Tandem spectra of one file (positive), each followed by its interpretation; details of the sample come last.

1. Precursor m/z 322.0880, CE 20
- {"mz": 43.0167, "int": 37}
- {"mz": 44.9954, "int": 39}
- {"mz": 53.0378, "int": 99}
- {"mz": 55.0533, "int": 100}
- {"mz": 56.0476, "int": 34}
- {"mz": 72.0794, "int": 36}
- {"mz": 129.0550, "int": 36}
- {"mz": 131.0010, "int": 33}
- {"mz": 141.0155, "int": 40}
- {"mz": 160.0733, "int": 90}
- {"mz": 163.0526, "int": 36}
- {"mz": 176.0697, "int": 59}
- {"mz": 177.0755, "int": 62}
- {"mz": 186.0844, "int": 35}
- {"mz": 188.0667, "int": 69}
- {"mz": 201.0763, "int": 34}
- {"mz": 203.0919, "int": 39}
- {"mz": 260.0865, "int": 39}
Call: By mass alone: 72.0794 C4H10N+, 56.0476 C3H6N+, 55.0533 C4H7+, 43.0167 C2H3O+. Candidate ion formulas, none certain: C13H17NNaO7+ 0.10. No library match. It comes off at 6.5 min.

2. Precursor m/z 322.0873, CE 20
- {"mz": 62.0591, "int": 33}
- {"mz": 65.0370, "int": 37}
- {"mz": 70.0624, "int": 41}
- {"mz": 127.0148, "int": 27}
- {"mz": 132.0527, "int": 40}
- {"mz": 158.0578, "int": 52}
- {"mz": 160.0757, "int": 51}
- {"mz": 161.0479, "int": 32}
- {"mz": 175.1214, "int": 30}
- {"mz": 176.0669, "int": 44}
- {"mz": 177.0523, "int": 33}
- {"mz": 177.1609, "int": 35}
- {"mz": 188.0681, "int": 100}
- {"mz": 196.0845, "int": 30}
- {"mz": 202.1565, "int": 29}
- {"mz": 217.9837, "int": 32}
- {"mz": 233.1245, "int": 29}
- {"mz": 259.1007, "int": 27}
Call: By mass alone: 62.0591 C2H8NO+. No formula scored well. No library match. It comes off at 6.5 min.

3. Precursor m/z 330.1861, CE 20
- {"mz": 43.0175, "int": 10} <C2H3O+>
- {"mz": 57.0697, "int": 3} <C4H9+>
- {"mz": 60.0799, "int": 30} <C3H10N+>
- {"mz": 85.0262, "int": 11} <C4H5O2+>
- {"mz": 93.0685, "int": 3} <C7H9+>
- {"mz": 105.0693, "int": 4} <C8H9+>
- {"mz": 123.0787, "int": 31} <C8H11O+>
- {"mz": 124.0806, "int": 4}
- {"mz": 144.0990, "int": 7}
- {"mz": 151.0732, "int": 43} <C9H11O2+>
- {"mz": 152.0786, "int": 7}
- {"mz": 153.0561, "int": 4}
- {"mz": 169.0823, "int": 6}
- {"mz": 225.1098, "int": 5} <C12H17O4+>
- {"mz": 253.1040, "int": 19} <C13H17O5+ (C3H11NO lost)>
- {"mz": 254.1097, "int": 3}
- {"mz": 271.1133, "int": 7} <C13H19O6+ (C3H9N lost)>
- {"mz": 330.1860, "int": 100} <C16H28NO6+ precursor>
Call: Ion C16H28NO6+, likely [M+H]+ of C16H27NO6; structure open. It comes off at 6.5 min.

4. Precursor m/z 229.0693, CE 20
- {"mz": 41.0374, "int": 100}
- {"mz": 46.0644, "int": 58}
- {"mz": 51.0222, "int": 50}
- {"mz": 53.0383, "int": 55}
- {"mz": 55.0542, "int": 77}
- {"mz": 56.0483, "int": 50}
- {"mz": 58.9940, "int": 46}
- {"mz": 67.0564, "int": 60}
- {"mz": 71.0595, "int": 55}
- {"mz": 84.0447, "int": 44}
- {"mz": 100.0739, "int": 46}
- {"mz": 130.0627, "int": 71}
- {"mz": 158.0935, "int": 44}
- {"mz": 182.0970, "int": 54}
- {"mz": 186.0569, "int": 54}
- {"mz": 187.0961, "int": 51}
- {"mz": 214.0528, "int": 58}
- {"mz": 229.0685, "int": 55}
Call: Precursor loses C6H8O6 to 53.0383. By mass alone: 84.0447 C4H6NO+, 71.0595 C3H7N2+, 56.0483 C3H6N+, 55.0542 C4H7+, 46.0644 C2H8N+, 41.0374 C3H5+. Possible markers: 84.0447 (glutamate or glutamine fragment). No formula scored well. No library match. It comes off at 6.5 min.

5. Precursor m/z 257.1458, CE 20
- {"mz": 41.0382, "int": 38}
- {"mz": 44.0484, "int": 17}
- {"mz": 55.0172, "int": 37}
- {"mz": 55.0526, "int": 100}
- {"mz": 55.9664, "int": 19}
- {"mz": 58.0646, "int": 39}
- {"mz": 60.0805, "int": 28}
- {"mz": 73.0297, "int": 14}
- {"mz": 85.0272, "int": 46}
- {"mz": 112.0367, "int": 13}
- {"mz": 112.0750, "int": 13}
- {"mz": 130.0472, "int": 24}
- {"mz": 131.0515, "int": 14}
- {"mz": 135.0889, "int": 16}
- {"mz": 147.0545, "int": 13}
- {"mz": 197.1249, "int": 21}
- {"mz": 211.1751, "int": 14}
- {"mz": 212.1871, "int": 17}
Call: Precursor loses C2H4O2 to 197.1249. By mass alone: 73.0297 C3H5O2+, 60.0805 C3H10N+, 58.0646 C3H8N+, 55.0526 C4H7+, 55.0172 C3H3O+, 44.0484 C2H6N+, 41.0382 C3H5+. No formula scored well. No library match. It comes off at 6.5 min.

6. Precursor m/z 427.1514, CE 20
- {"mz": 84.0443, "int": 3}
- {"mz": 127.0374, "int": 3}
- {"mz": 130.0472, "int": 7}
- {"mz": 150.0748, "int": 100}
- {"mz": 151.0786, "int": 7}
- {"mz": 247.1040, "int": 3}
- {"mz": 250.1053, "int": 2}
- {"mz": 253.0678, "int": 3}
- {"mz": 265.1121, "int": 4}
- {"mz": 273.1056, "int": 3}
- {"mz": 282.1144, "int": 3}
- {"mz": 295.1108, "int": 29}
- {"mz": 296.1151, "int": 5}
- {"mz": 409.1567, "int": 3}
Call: Tentatively CC(O)C(NC(=O)N(C)c1ncnc2c1ncn2C1OC(CO)C(O)C1O)C(=O)O (C16H22N6O8, [M+H]+). It comes off at 6.5 min.
Ranked candidates for C16H22N6O8 [M+H]+: 59% CC(O)C(NC(=O)N(C)c1ncnc2c1ncn2C1OC(CO)C(O)C1O)C(=O)O; 41% not listed

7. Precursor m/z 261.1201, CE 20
- {"mz": 41.0376, "int": 14} <C3H5+>
- {"mz": 43.0176, "int": 20} <C2H3O+>
- {"mz": 43.0536, "int": 12} <C3H7+>
- {"mz": 44.0493, "int": 20} <C2H6N+>
- {"mz": 53.0383, "int": 11} <C4H5+>
- {"mz": 70.0637, "int": 100} <C4H8N+>
- {"mz": 71.0655, "int": 17}
- {"mz": 79.0384, "int": 19} <C2H7O3+>
- {"mz": 86.0961, "int": 12} <C5H12N+>
- {"mz": 107.0471, "int": 48} <C7H7O+>
- {"mz": 115.0499, "int": 12} <C4H7N2O2+>
- {"mz": 116.0696, "int": 37} <C5H10NO2+>
- {"mz": 120.0798, "int": 34} <C8H10N+>
- {"mz": 136.0736, "int": 34} <C8H10NO+>
- {"mz": 154.0715, "int": 13}
- {"mz": 155.0800, "int": 12} <C7H11N2O2+>
- {"mz": 243.1110, "int": 14} <C14H15N2O2+ (H2O lost)>
- {"mz": 261.1239, "int": 24} <C14H17N2O3+ precursor>
Call: [M+H]+ of C14H16N2O3; a weak lead is cyclo(tyrosyl-prolyl), O=C1NC(Cc2ccc(O)cc2)C(=O)N2CCCC12 or something close to it. It comes off at 6.5 min.
Ranked candidates for C14H16N2O3 [M+H]+: 61% cyclo(tyrosyl-prolyl), O=C1NC(Cc2ccc(O)cc2)C(=O)N2CCCC12; 39% not listed

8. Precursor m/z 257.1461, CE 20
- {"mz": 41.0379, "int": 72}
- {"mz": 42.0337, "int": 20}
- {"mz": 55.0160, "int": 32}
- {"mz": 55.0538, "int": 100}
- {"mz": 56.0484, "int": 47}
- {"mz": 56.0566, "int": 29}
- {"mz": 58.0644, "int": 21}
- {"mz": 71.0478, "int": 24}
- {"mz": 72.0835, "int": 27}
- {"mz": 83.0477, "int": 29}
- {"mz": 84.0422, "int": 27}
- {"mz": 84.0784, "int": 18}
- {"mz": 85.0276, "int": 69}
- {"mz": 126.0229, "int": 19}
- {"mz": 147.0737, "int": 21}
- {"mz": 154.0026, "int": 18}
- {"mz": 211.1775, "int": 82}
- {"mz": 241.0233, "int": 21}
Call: By mass alone: 147.0737 C5H11N2O3+, 58.0644 C3H8N+, 56.0484 C3H6N+, 55.0538 C4H7+, 55.0160 C3H3O+, 42.0337 C2H4N+, 41.0379 C3H5+. No formula scored well. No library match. It comes off at 6.5 min.

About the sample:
Organism: Homo sapiens
Acquired on: Bruker TIMS tof MS
Extract: FASP filtrate
Material: urine
This injection: chromatography: Reversed phase; Bruker Intensity Solo 1.8 C18-2 (2.1 × 100 mm 1.8 μm 90 Å); factor: Metabolite peak Area; sample source: Urine
Dataset: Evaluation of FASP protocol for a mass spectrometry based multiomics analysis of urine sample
